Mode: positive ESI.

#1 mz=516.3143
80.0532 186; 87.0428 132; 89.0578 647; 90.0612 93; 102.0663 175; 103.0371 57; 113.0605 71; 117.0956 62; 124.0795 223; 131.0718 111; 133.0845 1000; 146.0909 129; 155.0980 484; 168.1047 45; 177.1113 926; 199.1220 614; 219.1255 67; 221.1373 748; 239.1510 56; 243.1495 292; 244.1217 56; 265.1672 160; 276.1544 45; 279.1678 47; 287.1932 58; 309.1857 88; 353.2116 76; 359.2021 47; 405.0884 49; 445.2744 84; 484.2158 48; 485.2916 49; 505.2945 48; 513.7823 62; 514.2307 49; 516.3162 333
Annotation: Fragments with one fitting formula: 146.0909 C5H12N3O2+, 87.0428 C4H7O2+. No formula scored well. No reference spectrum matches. Elutes at 4.9 min.

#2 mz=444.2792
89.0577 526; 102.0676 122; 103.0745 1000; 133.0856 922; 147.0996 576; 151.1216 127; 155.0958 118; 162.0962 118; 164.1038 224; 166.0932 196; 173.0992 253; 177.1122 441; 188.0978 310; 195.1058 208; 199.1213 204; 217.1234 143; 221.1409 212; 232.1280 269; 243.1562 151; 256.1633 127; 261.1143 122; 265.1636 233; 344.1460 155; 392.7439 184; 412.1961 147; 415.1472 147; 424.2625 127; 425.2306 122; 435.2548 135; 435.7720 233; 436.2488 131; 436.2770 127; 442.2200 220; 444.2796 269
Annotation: Ion formula probably C19H42NO10+. Elutes at 4.9 min.

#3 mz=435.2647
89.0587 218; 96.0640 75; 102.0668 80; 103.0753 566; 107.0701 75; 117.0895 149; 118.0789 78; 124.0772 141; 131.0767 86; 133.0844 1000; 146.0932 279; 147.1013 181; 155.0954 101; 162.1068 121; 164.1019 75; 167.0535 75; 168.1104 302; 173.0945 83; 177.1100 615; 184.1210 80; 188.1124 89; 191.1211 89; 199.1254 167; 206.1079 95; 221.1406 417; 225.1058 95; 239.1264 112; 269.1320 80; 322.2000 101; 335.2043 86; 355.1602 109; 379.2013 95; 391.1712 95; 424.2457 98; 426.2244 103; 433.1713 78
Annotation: Fragments with one fitting formula: 107.0701 C4H11O3+, 103.0753 C5H11O2+, 89.0587 C4H9O2+. Often a marker: 89.0587 (polyethylene glycol unit); isomers are possible. No formula scored well. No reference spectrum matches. Elutes at 4.9 min.

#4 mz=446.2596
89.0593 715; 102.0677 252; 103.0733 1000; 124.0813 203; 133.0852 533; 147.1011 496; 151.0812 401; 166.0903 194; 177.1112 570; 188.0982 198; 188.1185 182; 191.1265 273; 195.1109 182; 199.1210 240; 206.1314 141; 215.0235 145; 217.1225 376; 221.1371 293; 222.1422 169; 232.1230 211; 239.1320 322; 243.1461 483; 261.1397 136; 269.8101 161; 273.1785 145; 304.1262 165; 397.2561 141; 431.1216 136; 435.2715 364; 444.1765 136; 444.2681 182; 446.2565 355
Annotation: Fragments with one fitting formula: 147.1011 C7H15O3+, 133.0852 C6H13O3+, 89.0593 C4H9O2+. Often a marker: 133.0852 (polyethylene glycol unit), 89.0593 (polyethylene glycol unit); isomers are possible. No formula scored well. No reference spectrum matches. Elutes at 5.0 min.

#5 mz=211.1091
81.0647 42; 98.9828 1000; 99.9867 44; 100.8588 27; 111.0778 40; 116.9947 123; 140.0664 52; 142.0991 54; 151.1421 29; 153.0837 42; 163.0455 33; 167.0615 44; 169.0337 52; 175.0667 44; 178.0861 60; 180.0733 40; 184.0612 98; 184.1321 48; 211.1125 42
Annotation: Ion C8H20O4P+, likely [M+H]+ of C8H19O4P; structure open. Likely class: Organic phosphoric acids and derivatives. (p = 0.88). Elutes at 5.0 min.
Ranked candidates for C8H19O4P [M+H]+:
  43% Di-n-butyl phosphate, CCCCOP(=O)(O)OCCCC
  5% Octyl dihydrogen phosphate, CCCCCCCCOP(=O)(O)O
  52% something else
Peak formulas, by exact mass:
  98.9828: H4O4P+

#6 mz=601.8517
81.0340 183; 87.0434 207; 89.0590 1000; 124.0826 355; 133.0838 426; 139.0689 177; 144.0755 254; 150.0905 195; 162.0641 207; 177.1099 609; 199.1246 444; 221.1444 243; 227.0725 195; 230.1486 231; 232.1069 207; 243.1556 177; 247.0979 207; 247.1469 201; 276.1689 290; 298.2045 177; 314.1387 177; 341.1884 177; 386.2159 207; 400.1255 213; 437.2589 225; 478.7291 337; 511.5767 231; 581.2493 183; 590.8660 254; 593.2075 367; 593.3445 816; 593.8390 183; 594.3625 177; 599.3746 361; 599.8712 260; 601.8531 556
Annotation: Fragments with one fitting formula: 150.0905 C9H12NO+, 144.0755 C5H10N3O2+, 89.0590 C4H9O2+, 87.0434 C4H7O2+. Often a marker: 89.0590 (polyethylene glycol unit); isomers are possible. No formula scored well. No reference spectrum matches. Elutes at 5.1 min.

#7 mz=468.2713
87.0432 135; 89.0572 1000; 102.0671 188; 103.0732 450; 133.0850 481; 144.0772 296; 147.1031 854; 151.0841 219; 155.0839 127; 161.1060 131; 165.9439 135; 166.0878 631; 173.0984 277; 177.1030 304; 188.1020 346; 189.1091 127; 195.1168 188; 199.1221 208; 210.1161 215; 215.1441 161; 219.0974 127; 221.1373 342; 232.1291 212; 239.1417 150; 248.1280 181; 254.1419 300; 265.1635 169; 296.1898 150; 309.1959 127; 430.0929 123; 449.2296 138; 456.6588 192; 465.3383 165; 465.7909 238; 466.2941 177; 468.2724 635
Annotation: Fragments with one fitting formula: 161.1060 C10H13N2+, 155.0839 C12H11+, 133.0850 C6H13O3+, 87.0432 C4H7O2+. Often a marker: 133.0850 (polyethylene glycol unit); isomers are possible. No formula scored well. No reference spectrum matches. Elutes at 5.0 min.

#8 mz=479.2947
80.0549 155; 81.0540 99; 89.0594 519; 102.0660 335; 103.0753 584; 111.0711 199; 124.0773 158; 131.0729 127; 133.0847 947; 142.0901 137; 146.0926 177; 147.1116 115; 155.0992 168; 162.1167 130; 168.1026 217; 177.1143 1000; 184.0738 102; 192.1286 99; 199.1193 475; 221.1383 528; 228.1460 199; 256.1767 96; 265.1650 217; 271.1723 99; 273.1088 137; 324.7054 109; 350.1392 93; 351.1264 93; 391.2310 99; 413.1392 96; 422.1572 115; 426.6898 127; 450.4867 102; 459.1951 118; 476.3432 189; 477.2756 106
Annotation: Fragments with one fitting formula: 147.1116 C6H15N2O2+, 103.0753 C5H11O2+, 89.0594 C4H9O2+. Often a marker: 89.0594 (polyethylene glycol unit); isomers are possible. No formula scored well. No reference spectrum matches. Elutes at 5.1 min.

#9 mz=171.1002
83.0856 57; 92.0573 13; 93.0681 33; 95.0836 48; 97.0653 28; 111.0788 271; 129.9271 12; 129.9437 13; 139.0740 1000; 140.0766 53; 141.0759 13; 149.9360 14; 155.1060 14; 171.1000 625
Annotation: Precursor loses CH4O to 139.0740, C2H4O2 to 111.0788. Fragments with one fitting formula: 83.0856 C6H11+. No formula scored well. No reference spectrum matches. Elutes at 5.1 min.

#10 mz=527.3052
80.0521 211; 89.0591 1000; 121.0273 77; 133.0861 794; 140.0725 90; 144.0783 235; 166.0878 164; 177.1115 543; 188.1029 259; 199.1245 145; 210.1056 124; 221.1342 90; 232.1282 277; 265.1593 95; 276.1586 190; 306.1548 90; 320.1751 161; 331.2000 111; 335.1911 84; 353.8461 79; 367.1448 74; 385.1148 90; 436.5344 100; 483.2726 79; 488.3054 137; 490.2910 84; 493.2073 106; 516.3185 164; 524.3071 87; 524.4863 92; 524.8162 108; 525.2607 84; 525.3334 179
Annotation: Ion formula probably C24H47O12+. Elutes at 4.9 min.

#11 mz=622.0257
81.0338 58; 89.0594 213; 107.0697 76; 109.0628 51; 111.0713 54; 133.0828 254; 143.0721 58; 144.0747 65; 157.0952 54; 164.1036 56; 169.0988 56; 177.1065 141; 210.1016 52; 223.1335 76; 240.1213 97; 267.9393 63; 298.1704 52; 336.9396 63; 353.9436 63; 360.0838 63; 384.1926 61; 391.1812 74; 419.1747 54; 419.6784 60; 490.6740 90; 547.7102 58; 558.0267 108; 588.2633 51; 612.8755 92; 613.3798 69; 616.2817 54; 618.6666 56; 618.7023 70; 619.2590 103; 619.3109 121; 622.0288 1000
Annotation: Fragments with one fitting formula: 107.0697 C4H11O3+, 89.0594 C4H9O2+. Often a marker: 89.0594 (polyethylene glycol unit); isomers are possible. No formula scored well. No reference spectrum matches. Elutes at 5.1 min.

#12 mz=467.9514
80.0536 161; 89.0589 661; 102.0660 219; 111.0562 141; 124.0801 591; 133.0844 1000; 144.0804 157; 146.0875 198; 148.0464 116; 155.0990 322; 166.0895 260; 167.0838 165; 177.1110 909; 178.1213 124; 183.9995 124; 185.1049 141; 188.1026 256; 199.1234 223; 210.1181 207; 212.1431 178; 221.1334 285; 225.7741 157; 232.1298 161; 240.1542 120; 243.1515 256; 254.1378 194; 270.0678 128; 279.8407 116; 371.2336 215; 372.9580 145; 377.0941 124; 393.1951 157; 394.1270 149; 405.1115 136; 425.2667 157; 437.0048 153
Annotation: Fragments with one fitting formula: 144.0804 C10H10N+, 89.0589 C4H9O2+. Often a marker: 89.0589 (polyethylene glycol unit); isomers are possible. No formula scored well. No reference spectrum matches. Elutes at 5.3 min.

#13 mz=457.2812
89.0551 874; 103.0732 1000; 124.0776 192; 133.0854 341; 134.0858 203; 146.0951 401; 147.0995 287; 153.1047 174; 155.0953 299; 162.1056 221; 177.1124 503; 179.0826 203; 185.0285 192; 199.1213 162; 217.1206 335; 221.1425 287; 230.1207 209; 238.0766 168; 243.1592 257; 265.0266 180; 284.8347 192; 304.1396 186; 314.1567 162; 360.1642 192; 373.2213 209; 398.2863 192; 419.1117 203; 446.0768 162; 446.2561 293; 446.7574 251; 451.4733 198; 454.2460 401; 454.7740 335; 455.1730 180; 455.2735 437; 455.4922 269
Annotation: Fragments with one fitting formula: 146.0951 C10H12N+, 133.0854 C6H13O3+. Often a marker: 133.0854 (polyethylene glycol unit); isomers are possible. No formula scored well. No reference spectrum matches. Elutes at 4.9 min.

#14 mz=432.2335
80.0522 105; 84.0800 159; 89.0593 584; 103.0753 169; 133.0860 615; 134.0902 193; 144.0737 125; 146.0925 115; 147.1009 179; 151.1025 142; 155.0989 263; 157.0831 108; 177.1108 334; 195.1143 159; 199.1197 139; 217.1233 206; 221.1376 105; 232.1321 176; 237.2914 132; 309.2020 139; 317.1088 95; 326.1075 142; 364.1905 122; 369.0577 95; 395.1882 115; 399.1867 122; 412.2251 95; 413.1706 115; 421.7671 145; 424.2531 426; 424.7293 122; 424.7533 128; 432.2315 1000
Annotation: Precursor loses HF to 412.2251. Fragments with one fitting formula: 147.1009 C7H15O3+, 103.0753 C5H11O2+, 89.0593 C4H9O2+, 84.0800 C5H10N+. Often a marker: 89.0593 (polyethylene glycol unit), 84.0800 (lysine or pipecolate immonium); isomers are possible. No formula scored well. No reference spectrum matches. Elutes at 4.9 min.

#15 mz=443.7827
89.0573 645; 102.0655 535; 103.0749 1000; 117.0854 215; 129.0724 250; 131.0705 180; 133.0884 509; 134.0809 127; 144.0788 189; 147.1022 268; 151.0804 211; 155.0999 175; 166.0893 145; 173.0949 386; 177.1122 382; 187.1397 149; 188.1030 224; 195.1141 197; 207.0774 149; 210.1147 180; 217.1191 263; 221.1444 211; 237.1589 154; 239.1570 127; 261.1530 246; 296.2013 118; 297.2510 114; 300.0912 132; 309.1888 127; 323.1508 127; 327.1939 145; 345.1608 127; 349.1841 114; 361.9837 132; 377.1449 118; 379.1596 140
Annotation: Fragments with one fitting formula: 134.0809 C5H12NO3+, 103.0749 C5H11O2+, 102.0655 C3H8N3O+. No formula scored well. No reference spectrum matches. Elutes at 5.0 min.

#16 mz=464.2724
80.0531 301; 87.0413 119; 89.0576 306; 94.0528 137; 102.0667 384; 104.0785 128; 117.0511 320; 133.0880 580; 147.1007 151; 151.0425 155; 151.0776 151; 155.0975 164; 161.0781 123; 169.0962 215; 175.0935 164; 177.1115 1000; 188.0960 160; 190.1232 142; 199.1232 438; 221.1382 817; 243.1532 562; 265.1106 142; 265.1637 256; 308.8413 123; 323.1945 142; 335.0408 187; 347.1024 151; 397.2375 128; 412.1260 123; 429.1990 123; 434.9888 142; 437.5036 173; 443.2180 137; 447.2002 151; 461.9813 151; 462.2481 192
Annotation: Fragments with one fitting formula: 169.0962 C8H13N2O2+, 147.1007 C7H15O3+. No formula scored well. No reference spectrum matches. Elutes at 4.9 min.

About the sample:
Organism listed for the study: Sediment community
MS platform: maXis
Sample: material: sediment extract; method: maXis; extract: methanol
Data set: Standards and Controls Relating to Belizean Sediment Metabolome Analysis
Keywords: Sediment metabolome
